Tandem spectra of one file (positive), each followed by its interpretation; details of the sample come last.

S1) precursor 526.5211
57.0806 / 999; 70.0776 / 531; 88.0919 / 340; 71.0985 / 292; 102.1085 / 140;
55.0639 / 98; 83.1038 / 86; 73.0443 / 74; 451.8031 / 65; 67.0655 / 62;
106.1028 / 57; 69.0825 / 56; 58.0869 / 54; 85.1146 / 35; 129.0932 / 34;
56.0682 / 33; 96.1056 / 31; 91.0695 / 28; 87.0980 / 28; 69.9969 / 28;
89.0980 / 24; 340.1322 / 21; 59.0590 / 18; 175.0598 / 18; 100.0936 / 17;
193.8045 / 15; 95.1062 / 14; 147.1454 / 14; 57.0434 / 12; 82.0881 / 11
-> Ion formula C33H68NO3+; adduct and structure open. A better scan would help confirm this. Some main peaks are unassigned, so the spectrum may be mixed. Eluted at 182 s.

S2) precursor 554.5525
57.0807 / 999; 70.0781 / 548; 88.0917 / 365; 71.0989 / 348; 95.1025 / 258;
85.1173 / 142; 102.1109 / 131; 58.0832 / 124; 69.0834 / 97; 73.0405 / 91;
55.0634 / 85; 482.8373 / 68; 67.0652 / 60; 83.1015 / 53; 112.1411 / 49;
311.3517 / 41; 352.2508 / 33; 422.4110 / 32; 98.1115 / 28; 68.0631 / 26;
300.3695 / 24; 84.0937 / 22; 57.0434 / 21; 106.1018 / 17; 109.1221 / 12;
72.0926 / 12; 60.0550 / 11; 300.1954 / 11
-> Ion formula probably C35H72NO3+. A better scan would help confirm this. Some main peaks are unassigned, so the spectrum may be mixed. Eluted at 182 s.

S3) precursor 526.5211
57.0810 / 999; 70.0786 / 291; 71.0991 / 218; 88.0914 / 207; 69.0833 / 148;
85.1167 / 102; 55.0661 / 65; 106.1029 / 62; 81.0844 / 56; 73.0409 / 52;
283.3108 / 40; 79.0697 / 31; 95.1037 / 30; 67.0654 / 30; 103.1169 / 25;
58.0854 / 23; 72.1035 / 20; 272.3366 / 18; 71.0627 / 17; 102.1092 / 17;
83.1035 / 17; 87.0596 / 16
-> Ion formula C33H68NO3+; adduct and structure open. A better scan would help confirm this. Some main peaks are unassigned, so the spectrum may be mixed. Eluted at 183 s.

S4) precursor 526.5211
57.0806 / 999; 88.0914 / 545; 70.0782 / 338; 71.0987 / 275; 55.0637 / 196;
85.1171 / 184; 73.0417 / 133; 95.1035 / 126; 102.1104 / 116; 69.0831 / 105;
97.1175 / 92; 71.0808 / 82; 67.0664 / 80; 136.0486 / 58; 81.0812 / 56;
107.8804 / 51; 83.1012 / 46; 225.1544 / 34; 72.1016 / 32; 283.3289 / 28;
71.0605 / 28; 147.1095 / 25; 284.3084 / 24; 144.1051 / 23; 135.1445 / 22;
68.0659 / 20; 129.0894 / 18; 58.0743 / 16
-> Ion formula C33H68NO3+; adduct and structure open. A better scan would help confirm this. Some main peaks are unassigned, so the spectrum may be mixed. Eluted at 183 s.

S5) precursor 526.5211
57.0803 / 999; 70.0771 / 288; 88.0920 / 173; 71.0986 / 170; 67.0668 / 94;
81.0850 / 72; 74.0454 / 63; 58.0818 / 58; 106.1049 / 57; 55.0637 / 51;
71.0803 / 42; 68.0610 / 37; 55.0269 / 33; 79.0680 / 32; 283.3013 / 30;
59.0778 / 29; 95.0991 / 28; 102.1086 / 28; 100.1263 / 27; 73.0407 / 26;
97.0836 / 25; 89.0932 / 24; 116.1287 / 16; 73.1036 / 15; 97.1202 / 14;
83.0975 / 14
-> Ion formula C33H68NO3+; adduct and structure open. A better scan would help confirm this. Some main peaks are unassigned, so the spectrum may be mixed. Eluted at 183 s.

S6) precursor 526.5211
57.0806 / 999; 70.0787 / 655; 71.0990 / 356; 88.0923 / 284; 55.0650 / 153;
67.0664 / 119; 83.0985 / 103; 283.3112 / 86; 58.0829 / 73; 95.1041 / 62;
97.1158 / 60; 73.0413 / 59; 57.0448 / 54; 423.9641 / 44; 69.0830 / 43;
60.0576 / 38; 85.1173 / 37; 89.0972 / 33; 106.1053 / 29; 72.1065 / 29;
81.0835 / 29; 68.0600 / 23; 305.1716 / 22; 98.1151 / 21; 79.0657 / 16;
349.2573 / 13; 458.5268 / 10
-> Ion formula C33H68NO3+; adduct and structure open. A better scan would help confirm this. Some main peaks are unassigned, so the spectrum may be mixed. Eluted at 184 s.

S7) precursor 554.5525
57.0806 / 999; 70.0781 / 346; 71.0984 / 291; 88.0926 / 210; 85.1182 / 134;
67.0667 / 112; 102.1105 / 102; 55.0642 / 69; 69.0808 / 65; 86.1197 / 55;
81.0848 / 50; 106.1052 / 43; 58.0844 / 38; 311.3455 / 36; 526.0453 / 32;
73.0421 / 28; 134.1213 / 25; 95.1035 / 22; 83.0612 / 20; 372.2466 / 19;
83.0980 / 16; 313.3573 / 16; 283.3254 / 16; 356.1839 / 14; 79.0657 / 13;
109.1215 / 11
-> Ion formula probably C35H72NO3+. A better scan would help confirm this. Some main peaks are unassigned, so the spectrum may be mixed. Eluted at 184 s.

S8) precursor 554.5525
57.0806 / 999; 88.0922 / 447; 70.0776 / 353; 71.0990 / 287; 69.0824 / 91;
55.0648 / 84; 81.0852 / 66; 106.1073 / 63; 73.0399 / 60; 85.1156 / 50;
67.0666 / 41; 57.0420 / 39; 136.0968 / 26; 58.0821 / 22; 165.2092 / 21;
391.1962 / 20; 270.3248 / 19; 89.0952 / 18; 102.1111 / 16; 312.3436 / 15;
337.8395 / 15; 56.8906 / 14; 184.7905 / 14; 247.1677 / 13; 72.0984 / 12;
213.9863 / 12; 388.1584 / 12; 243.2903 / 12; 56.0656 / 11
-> Ion formula probably C35H72NO3+. A better scan would help confirm this. Some main peaks are unassigned, so the spectrum may be mixed. Eluted at 184 s.

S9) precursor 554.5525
57.0698 / 999 [C4H9+]; 70.0647 / 426; 88.0758 / 399; 71.0857 / 239 [C5H11+]; 55.0536 / 116 [C4H7+];
106.0837 / 105; 102.0913 / 82; 85.0997 / 70 [C6H13+]; 83.0851 / 66 [C6H11+]; 95.0859 / 55 [C7H11+];
81.0683 / 49 [C6H9+]; 58.0638 / 48; 58.0724 / 48; 69.0704 / 35; 98.0963 / 34;
109.1032 / 31; 284.2601 / 30; 73.0279 / 27; 53.0370 / 27; 74.0599 / 27;
311.2953 / 24; 87.0425 / 21; 72.0858 / 19; 103.0952 / 18; 67.0541 / 18;
123.1165 / 18; 59.0674 / 13; 86.1041 / 13; 68.0480 / 12
-> Ion formula probably C35H72NO3+. Estimated probability 0.88. Eluted at 187 s.

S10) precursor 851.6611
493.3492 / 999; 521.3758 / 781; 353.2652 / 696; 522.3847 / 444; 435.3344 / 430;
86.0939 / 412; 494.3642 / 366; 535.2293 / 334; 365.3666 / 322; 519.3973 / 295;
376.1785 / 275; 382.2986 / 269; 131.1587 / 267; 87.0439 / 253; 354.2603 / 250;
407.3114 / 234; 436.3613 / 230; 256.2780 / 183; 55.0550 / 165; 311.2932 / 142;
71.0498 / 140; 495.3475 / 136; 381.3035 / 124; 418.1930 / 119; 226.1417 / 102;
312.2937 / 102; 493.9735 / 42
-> Low-mass fragments fit 87.0439 C4H7O2+, 55.0550 C4H7+. No formula scored well. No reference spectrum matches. Eluted at 187 s.

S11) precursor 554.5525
57.0703 / 999 [C4H9+]; 70.0649 / 582; 88.0757 / 437; 71.0858 / 225 [C5H11+]; 58.0716 / 176;
55.0548 / 102 [C4H7+]; 89.0781 / 85; 102.0885 / 79; 95.0860 / 78 [C7H11+]; 69.0691 / 76 [C5H9+];
56.0581 / 41; 86.0596 / 38; 93.0697 / 37; 73.0251 / 36; 291.1972 / 32;
85.0993 / 31; 540.8173 / 29; 67.0533 / 23; 350.1730 / 22; 543.6326 / 21;
311.2863 / 19; 109.0985 / 16; 81.0680 / 13; 110.0708 / 12; 104.0971 / 11;
154.0967 / 11
-> Ion formula probably C35H72NO3+. Estimated probability 0.88. Eluted at 190 s.

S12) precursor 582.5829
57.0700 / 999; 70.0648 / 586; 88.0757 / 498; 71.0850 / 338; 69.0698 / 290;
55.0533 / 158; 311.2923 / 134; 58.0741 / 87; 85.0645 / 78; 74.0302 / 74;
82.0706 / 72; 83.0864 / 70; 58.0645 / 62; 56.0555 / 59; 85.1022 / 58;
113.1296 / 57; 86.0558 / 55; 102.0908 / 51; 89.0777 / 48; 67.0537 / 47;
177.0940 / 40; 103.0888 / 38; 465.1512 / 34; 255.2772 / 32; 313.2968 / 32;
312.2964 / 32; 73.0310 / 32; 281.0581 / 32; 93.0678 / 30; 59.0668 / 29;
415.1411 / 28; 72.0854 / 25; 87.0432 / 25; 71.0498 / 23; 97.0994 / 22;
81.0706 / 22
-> Low-mass fragments fit 88.0757 C4H10NO+, 85.1022 C6H13+, 83.0864 C6H11+, 71.0850 C5H11+, 70.0648 C4H8N+, 69.0698 C5H9+, 58.0645 C3H8N+, 57.0700 C4H9+, 55.0533 C4H7+. Formula candidates: C37H76NO3+ (77% of fragment height). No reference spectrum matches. Eluted at 190 s.

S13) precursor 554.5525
57.0703 / 999 [C4H9+]; 88.0757 / 336; 71.0855 / 299 [C5H11+]; 70.0659 / 222; 73.0286 / 111 [C3H5O2+];
55.0533 / 78 [C4H7+]; 95.0838 / 69 [C7H11+]; 85.1013 / 65 [C6H13+]; 106.0864 / 59; 102.0920 / 42;
67.0536 / 35; 79.0515 / 34; 57.0334 / 30; 69.0698 / 27; 72.0884 / 27;
81.0681 / 22; 151.0783 / 22; 58.0727 / 21; 77.0377 / 21; 91.0502 / 20;
184.0882 / 17; 311.2895 / 16; 86.0561 / 14; 148.8580 / 14; 109.1001 / 14;
312.3025 / 13; 56.0502 / 11; 97.1028 / 11; 84.0905 / 10
-> Ion formula probably C35H72NO3+. Estimated probability 0.88. Eluted at 193 s.

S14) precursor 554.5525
57.0700 / 999 [C4H9+]; 70.0648 / 640; 88.0746 / 285; 71.0860 / 179 [C5H11+]; 73.0269 / 102 [C3H5O2+];
106.0868 / 102; 55.0540 / 92 [C4H7+]; 69.0704 / 83 [C5H9+]; 58.0647 / 73; 85.1006 / 71 [C6H13+];
67.0538 / 68 [C5H7+]; 102.0890 / 54; 311.2957 / 37; 87.0431 / 31; 109.1012 / 31;
98.0936 / 28; 55.0426 / 28; 63.0614 / 27; 60.0436 / 25; 83.0858 / 21;
229.1018 / 20; 56.8895 / 16; 59.9051 / 16; 164.8466 / 15; 68.0508 / 14;
73.0844 / 12; 103.0941 / 11; 319.1282 / 11; 514.5113 / 11
-> Ion formula probably C35H72NO3+. Estimated probability 0.88. Eluted at 194 s.

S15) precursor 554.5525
57.0697 / 999 [C4H9+]; 70.0649 / 485; 88.0758 / 406; 71.0851 / 177 [C5H11+]; 102.0890 / 86;
58.0732 / 62; 55.0557 / 57; 67.0548 / 55 [C5H7+]; 311.3007 / 55; 58.0650 / 48;
81.0701 / 47 [C6H9+]; 85.1006 / 46 [C6H13+]; 95.0858 / 34; 83.0861 / 34; 192.8421 / 33;
69.0695 / 31; 103.0983 / 28; 171.8646 / 26; 73.0271 / 23; 97.0615 / 22;
86.0985 / 20; 97.0961 / 20; 528.3130 / 20; 162.8320 / 19; 224.2397 / 18;
106.0858 / 17; 270.2857 / 17; 293.0724 / 16; 312.2903 / 15; 93.0670 / 13;
96.0903 / 13; 357.2282 / 13; 70.9750 / 11
-> Ion formula probably C35H72NO3+. Estimated probability 0.88. Eluted at 195 s.

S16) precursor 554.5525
57.0703 / 999 [C4H9+]; 70.0654 / 454; 88.0755 / 362; 71.0855 / 140 [C5H11+]; 55.0539 / 123 [C4H7+];
58.0738 / 113; 67.0546 / 104 [C5H7+]; 83.0864 / 102 [C6H11+]; 109.1029 / 89; 102.0915 / 86;
69.0696 / 55 [C5H9+]; 81.0695 / 51 [C6H9+]; 56.0505 / 49; 95.0863 / 43 [C7H11+]; 85.0995 / 35;
106.0851 / 32; 89.0799 / 24; 73.0282 / 22; 93.0716 / 19; 355.2130 / 19;
57.0331 / 18; 188.8294 / 15; 286.2397 / 14; 96.0871 / 14; 72.0907 / 10
-> Ion formula probably C35H72NO3+. Estimated probability 0.88. Eluted at 197 s.

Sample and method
Organism: Antarctic bacteria
Instrument: Agilent QTOF
Medium: CGA
Dataset: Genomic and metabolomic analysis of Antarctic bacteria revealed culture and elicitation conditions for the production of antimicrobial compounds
Tags: Metabolome, Antarctic, Bacteria
